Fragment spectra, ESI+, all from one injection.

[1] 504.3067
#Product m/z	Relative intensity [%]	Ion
363.2903	100.0	C23H39O3+ loss of C2H8NO4P
104.1064	23.2	C5H14NO+
184.0741	19.7	C5H15NO4P+
502.2835	18.8
364.2907	17.8
501.3555	17.2
504.3022	13.0
484.2810	9.5
363.2280	8.5
131.0886	8.0
Best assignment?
Tentative composition C25H47NO7P+. Likely class: Glycerophospholipids. RT = 444 s

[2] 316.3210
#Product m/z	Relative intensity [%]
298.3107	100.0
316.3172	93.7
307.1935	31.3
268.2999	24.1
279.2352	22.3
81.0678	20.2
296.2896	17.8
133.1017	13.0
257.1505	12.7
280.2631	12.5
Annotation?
Neutral losses: H2O to 298.3107. RT = 445 s

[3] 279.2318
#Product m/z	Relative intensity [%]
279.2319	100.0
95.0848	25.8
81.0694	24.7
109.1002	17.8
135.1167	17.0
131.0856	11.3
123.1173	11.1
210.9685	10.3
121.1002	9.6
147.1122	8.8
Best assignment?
Composition C18H31O2+; not identified further. RT = 453 s

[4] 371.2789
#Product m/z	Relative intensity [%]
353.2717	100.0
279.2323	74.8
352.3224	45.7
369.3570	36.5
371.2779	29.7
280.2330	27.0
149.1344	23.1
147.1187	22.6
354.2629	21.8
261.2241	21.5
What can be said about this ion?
Composition C21H39O5+; not identified further. Some main peaks are unassigned, so the spectrum may be mixed. RT = 455 s

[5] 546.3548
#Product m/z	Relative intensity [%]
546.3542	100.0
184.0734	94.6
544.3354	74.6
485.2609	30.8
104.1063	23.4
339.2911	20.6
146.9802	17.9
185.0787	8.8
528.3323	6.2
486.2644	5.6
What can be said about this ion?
Composition C28H53NO7P+; not identified further. A better scan would help confirm this. RT = 455 s

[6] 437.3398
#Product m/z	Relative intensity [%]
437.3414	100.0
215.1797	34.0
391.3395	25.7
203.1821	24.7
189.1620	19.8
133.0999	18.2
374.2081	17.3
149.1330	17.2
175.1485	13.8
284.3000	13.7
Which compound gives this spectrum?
Tentative composition C30H45O2+. RT = 455 s

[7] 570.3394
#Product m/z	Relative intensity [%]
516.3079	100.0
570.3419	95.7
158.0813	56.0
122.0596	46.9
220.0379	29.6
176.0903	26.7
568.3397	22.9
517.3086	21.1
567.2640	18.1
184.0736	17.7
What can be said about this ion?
Neutral losses: 3 H2O to 516.3079. By mass alone: 158.0813 C7H12NO3+. RT = 455 s

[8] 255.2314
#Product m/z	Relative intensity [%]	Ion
219.2115	100.0	C16H27+ loss of 2 H2O
237.2220	65.1	C16H29O+ loss of H2O
149.1308	22.8
153.1274	20.9	C10H17O+ loss of C6H14O
97.1020	20.6	C7H13+ loss of C9H18O2
135.1168	19.6	C10H15+ loss of C6H16O2
107.0851	18.5	C8H11+ loss of C8H20O2
125.0933	18.0
143.1118	18.0
83.0844	16.9
Which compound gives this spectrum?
Composition C16H31O2+; not identified further. A better scan would help confirm this. RT = 456 s.
Chance of each structure for C16H30O2 [M+H]+: 5-hexadecanolide, CCCCCCCCCCCC1CCCC(=O)O1: 0.13; none of these: 0.87

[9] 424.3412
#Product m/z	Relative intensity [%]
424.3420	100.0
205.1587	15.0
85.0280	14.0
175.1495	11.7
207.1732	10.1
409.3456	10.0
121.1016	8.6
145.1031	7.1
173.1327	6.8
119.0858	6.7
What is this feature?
Tentative composition C25H46NO4+. RT = 457 s

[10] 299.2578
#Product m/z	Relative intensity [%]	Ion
281.2471	100.0	C18H33O2+ loss of H2O
263.2362	81.3	C18H31O+ loss of 2 H2O
97.1005	41.8	C7H13+
83.0853	40.4	C6H11+
245.2278	38.4
111.1164	23.6	C8H15+ loss of C10H20O3
282.2511	21.9
264.2384	20.8
167.1422	17.5	C11H19O+ loss of C7H16O2
149.1323	17.3	C11H17+ loss of C7H18O3
What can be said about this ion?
Composition C18H35O3+; not identified further. RT = 459 s

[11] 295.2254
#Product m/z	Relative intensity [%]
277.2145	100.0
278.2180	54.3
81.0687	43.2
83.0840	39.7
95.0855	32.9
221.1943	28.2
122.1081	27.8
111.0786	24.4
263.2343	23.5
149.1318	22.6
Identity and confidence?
Composition C18H31O3+; not identified further. A better scan would help confirm this. RT = 459 s

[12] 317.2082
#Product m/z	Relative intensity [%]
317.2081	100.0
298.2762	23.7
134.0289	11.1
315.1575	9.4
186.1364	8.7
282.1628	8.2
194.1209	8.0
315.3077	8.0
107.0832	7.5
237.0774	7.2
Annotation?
Composition C18H30NaO3+; not identified further. Another ion of the same compound would help confirm this. RT = 463 s

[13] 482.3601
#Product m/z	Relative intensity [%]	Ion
482.3595	100.0	C24H53NO6P+ precursor
104.1065	37.8	C5H14NO+
339.2897	26.6	C21H39O3+ loss of C3H14NO3P
184.0726	25.3	C5H15NO4P+
480.3438	22.6
480.3097	19.6
124.9999	7.0	C2H6O4P+
462.2961	6.2
308.2951	5.9
340.2926	5.8
What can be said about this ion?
Probably LPC O-16:0, C24H52NO6P, as [M+H]+. RT = 463 s

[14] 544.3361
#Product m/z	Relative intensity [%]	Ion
544.3345	100.0	C26H52NNaO7P+ precursor
485.2647	46.4	C23H43NaO7P+ loss of C3H9N
104.1075	26.7	C5H14NO+
146.9815	10.2	C2H5NaO4P+
486.2679	8.6
86.0976	7.0
339.2850	5.8
541.3322	4.7
184.0720	3.1
317.6716	3.1
Annotation?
Likely formula C26H52NO7P ([M+Na]+, ion C26H52NNaO7P+). Likely class: Glycerophospholipids. RT = 467 s

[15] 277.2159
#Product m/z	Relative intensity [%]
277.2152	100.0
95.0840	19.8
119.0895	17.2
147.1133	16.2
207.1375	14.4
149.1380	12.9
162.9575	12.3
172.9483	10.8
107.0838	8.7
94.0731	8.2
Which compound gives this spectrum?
Composition C18H29O2+; not identified further. RT = 467 s

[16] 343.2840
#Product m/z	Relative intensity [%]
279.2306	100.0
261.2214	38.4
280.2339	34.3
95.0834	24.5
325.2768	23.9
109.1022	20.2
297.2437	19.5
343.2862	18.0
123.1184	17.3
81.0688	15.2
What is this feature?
Tentative composition C20H39O4+. Another ion of the same compound would help confirm this. RT = 469 s

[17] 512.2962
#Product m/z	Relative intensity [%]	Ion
327.2893	100.0	C20H39O3+ loss of C3H8NO6P
512.2965	37.6	C23H47NO9P+ precursor
106.0499	21.2	C3H8NO3+
407.2575	19.7	C20H40O6P+ loss of C3H7NO3
510.3487	17.4
184.0741	16.2	C5H15NO4P+
340.2845	15.6	C20H38NO3+ loss of C3H9O6P
509.2933	14.9
328.2872	14.1
494.2938	13.3
Best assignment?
A weak lead: LPS 17:0, C23H46NO9P, [M+H]+. RT = 469 s

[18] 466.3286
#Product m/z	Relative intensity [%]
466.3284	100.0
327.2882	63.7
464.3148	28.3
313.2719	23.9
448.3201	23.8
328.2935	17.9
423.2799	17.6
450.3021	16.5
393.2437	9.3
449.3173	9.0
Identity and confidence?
Composition C23H49NO6P+; not identified further. A better scan would help confirm this. RT = 470 s

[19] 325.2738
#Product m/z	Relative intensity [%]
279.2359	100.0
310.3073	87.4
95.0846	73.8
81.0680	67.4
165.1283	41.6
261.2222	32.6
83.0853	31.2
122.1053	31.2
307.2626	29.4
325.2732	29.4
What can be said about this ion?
Composition C20H37O3+; not identified further. Some main peaks are unassigned, so the spectrum may be mixed. RT = 471 s

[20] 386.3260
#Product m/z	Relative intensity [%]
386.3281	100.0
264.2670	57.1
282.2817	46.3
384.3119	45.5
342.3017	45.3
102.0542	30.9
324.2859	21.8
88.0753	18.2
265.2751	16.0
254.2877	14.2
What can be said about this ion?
Tentative composition C22H44NO4+. RT = 473 s

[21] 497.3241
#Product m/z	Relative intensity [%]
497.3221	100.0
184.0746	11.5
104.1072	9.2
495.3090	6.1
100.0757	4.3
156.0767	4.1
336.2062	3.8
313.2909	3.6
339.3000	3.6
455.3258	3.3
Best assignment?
By mass alone: 156.0767 C6H10N3O2+, 104.1072 C5H14NO+, 100.0757 C5H10NO+. Possible markers: 104.1072 (choline). RT = 474 s

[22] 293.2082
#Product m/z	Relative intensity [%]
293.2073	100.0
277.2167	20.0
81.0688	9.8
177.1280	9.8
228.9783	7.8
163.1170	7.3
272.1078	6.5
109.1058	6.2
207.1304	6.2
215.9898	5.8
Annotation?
No confident match or formula. RT = 476 s

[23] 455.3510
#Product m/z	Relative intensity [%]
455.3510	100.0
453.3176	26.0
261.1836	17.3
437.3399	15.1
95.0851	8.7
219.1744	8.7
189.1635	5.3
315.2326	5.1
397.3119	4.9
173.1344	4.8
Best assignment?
Likely formula C30H46O3 ([M+H]+, ion C30H47O3+). RT = 477 s

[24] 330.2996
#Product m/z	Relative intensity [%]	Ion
312.2892	100.0	C19H38NO2+ loss of H2O
330.3015	35.2	C19H40NO3+ precursor
270.2769	17.3
252.2674	16.3
312.3257	14.8
313.2926	13.6
123.1171	11.6	C9H15+
95.0843	8.3
294.2784	7.6	C19H36NO+ loss of 2 H2O
313.3278	7.2
Identity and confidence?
Likely formula C19H39NO3 ([M+H]+, ion C19H40NO3+). RT = 480 s.
Chance of each structure for C19H39NO3 [M+H]+: Penaresidin B, CC(C)CC(O)CCCCCCCCCCC1NC(CO)C1O: 0.05; Penaresidin A, CCC(C)C(O)CCCCCCCCCCC1NC(CO)C1O: 0.05; N-[(2S,3R)-1,3-dihydroxyoctadecan-2-yl]formamide, CCCCCCCCCCCCCCCC(O)C(CO)NC=O: 0.03; none of these: 0.87

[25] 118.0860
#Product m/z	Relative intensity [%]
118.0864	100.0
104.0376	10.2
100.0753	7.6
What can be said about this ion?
Composition C5H12NO2+; not identified further. A better scan would help confirm this. RT = 480 s

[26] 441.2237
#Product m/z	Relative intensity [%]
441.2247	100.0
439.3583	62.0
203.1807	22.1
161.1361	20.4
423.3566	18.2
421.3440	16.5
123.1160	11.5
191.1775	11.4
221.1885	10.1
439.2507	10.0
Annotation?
Tentative composition C24H34NaO6+. RT = 480 s

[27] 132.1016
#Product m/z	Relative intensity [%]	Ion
86.0957	100.0	C5H12N+ loss of CH2O2
132.1023	55.4	C6H14NO2+ precursor
90.9064	7.4
113.9638	6.7
What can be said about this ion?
Tentatively Leucine, CC(C)CC(N)C(=O)O or a related isomer (C6H13NO2, [M+H]+). Likely class: Carboxylic acids and derivatives. RT = 481 s.
Chance of each structure for C6H13NO2 [M+H]+: Leucine, CC(C)CC(N)C(=O)O: 0.60; Isoleucine, CCC(C)C(N)C(=O)O: 0.06; none of these: 0.34

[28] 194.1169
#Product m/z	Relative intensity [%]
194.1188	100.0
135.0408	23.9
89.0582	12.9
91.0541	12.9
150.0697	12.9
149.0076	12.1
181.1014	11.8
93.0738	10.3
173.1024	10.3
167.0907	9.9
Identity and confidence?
Tentative composition C11H16NO2+. A better scan would help confirm this. RT = 483 s

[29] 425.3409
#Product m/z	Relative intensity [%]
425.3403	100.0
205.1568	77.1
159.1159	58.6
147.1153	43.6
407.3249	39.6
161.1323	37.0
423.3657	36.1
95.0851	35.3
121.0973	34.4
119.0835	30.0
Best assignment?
Tentative composition C29H45O2+. Some main peaks are unassigned, so the spectrum may be mixed. RT = 485 s

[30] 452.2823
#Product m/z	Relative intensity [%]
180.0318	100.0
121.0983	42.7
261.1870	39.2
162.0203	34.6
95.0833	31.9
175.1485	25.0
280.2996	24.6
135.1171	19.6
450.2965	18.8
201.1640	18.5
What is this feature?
Tentative composition C25H42NO4S+. RT = 485 s

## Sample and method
Source: Mus musculus
Instrument: maXis
Preparation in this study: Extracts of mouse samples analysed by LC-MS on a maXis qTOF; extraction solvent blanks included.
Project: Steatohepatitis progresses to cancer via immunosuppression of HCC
